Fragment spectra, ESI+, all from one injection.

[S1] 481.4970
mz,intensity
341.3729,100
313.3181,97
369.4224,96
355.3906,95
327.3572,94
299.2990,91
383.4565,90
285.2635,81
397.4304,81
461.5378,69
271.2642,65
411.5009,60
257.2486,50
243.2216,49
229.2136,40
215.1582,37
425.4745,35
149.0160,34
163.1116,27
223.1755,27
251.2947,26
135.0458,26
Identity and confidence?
Ion formula probably C32H65O2+. A better scan would help confirm this. Some main peaks are unassigned, so the spectrum may be mixed. RT 4042 s.

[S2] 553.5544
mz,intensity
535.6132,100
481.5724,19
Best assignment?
Likely inorganic or metal-containing ion. A better scan would help confirm this. Estimated probability 0.78. RT 4042 s.

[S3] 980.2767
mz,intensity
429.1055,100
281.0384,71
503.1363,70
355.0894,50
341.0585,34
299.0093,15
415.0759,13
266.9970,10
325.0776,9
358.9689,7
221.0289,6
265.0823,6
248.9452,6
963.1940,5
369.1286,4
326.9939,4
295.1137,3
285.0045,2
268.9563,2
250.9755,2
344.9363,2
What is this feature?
Likely siloxane background ion. A better scan would help confirm this. Estimated probability 0.93. RT 4042 s.

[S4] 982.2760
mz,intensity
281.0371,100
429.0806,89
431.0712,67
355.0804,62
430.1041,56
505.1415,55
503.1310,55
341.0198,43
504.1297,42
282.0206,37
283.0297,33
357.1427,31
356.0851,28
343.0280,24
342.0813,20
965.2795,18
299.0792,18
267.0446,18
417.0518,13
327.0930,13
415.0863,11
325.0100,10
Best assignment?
Likely siloxane background ion. A better scan would help confirm this. Estimated probability 0.93. RT 4043 s.

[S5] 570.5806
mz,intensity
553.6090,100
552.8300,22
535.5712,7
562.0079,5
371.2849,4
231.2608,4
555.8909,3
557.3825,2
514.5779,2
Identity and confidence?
Ion formula probably C36H76NO3+. A better scan would help confirm this. Some main peaks are unassigned, so the spectrum may be mixed. RT 4044 s.

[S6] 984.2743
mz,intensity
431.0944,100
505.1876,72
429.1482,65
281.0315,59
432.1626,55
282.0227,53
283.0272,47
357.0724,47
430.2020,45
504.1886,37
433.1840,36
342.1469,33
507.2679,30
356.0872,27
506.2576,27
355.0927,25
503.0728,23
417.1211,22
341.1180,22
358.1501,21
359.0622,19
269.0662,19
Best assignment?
Likely siloxane background ion. A better scan would help confirm this. Estimated probability 0.93. RT 4046 s.

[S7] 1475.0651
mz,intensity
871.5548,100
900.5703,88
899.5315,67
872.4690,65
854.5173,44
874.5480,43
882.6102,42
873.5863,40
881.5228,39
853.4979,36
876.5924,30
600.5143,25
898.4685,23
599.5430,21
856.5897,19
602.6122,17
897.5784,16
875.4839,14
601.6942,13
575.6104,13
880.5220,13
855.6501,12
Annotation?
Ion formula probably C81H154NO17P2+. Some main peaks are unassigned, so the spectrum may be mixed. RT 4056 s.

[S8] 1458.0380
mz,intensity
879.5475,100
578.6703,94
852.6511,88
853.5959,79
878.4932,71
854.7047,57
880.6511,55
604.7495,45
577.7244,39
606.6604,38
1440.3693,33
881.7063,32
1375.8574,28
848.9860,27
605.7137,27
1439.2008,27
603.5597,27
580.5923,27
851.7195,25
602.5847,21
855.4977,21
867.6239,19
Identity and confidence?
Ion formula probably C81H151O17P2+. This ion alone may not settle the call. Some main peaks are unassigned, so the spectrum may be mixed. RT 4058 s.

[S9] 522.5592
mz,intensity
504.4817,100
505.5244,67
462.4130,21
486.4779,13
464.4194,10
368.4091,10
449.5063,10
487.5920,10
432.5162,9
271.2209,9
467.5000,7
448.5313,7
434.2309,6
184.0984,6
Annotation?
Ion formula probably C35H72NO+. A better scan would help confirm this. RT 4059 s.

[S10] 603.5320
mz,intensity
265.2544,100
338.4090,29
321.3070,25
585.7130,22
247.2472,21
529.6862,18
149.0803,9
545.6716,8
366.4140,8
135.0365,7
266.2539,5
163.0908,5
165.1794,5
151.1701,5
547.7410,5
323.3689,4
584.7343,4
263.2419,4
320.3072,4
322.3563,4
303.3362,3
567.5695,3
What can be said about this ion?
Composition C39H71O4+; not identified further. A better scan would help confirm this. RT 4061 s.

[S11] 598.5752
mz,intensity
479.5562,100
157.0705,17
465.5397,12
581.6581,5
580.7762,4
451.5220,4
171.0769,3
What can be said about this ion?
Ion formula probably C37H76NO4+. Estimated probability 0.86. RT 4063 s.
Peak assignments: 479.5562 C34H71+; 465.5397 C33H69+

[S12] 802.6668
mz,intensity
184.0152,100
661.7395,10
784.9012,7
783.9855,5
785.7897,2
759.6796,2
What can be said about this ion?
Probably PC O-38:1, C46H92NO7P, as [M+H]+. A better scan would help confirm this. Estimated probability 0.77. RT 4064 s.
Peak assignments: 184.0152 C7H7NO3P+

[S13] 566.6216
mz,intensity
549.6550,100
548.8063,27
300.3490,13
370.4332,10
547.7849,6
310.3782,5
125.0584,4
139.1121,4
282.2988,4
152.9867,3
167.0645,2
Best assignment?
Ion formula probably C38H80NO+. A better scan would help confirm this. Some main peaks are unassigned, so the spectrum may be mixed. RT 4066 s.

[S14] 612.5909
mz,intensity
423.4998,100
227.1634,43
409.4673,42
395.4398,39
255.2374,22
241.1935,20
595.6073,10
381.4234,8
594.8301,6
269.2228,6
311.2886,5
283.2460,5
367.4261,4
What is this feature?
Likely formula C38H74O4 ([M+NH4]+, ion C38H78NO4+). RT 4071 s.

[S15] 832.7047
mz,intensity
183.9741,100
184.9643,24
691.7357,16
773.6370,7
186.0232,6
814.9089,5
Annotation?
Ion formula probably C48H97NO7P+. What was isolated is the M+2 isotope of that ion. RT 4074 s.

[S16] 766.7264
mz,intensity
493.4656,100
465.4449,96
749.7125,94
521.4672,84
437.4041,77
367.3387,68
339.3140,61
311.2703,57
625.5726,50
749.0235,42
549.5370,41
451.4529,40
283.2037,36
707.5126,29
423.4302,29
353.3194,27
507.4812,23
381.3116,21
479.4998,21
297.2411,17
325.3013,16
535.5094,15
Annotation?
Ion formula probably C48H96NO5+. RT 4076 s.

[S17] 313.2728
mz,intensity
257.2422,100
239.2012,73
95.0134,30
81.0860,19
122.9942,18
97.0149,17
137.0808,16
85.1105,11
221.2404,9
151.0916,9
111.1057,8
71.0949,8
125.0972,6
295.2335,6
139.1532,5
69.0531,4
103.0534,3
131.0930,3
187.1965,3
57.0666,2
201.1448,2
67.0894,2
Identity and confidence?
Ion formula probably C19H37O3+. Some main peaks are unassigned, so the spectrum may be mixed. RT 4083 s.

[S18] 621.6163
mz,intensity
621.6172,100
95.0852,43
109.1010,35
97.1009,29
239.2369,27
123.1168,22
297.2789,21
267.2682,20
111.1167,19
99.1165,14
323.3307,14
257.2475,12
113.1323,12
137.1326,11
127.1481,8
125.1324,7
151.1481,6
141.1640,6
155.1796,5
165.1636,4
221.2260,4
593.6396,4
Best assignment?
Formula candidates: C41H81O3+ 0.86. The first would be C41H80O3 as [M+H]+. Assuming C41H81O3+: peaks explained: 323.3307 C22H43O+, 297.2789 C19H37O2+, 267.2682 C18H35O+, 257.2475 C16H33O2+, 239.2369 C16H31O+, 221.2260 C16H29+, 165.1636 C12H21+, 155.1796 C11H23+, 151.1481 C11H19+, 141.1640 C10H21+, 137.1326 C10H17+, 127.1481 C9H19+, 125.1324 C9H17+, 123.1168 C9H15+, 113.1323 C8H17+, 111.1167 C8H15+, 109.1010 C8H13+, 99.1165 C7H15+, 97.1009 C7H13+, 95.0852 C7H11+. RT 4084 s.

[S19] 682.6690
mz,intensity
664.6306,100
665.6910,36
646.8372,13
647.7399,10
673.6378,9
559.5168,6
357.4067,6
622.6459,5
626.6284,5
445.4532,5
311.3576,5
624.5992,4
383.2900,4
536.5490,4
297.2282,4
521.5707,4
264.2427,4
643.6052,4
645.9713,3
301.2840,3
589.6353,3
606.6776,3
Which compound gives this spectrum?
Ion formula probably C43H88NO4+. RT 4085 s.

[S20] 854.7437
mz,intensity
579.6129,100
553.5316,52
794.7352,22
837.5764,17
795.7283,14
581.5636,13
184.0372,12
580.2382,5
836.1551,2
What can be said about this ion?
Composition C51H100NO8+; not identified further. A better scan would help confirm this. RT 4089 s.

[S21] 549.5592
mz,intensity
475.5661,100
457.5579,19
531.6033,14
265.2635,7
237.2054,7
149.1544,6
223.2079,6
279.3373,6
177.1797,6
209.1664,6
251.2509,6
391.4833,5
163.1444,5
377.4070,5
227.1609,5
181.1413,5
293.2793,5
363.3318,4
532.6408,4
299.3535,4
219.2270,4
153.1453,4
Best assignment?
Ion formula probably C37H73O2+. A better scan would help confirm this. Some main peaks are unassigned, so the spectrum may be mixed. RT 4092 s.

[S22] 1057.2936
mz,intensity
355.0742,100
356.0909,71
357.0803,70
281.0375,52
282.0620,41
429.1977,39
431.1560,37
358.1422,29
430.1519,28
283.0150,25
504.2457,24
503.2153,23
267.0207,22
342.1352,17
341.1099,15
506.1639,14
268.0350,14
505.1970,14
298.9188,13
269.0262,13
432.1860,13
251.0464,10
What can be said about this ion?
Likely siloxane background ion. A better scan would help confirm this. Estimated probability 0.93. RT 4093 s.

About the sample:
Organism or sample type: Homo sapiens
Instrument: LTQ Orbitrap Velos
This injection: material: Calu-3 2B4 cells; treatment: mock infection; method: lipidomics, positive mode; time: 3 hours
Project: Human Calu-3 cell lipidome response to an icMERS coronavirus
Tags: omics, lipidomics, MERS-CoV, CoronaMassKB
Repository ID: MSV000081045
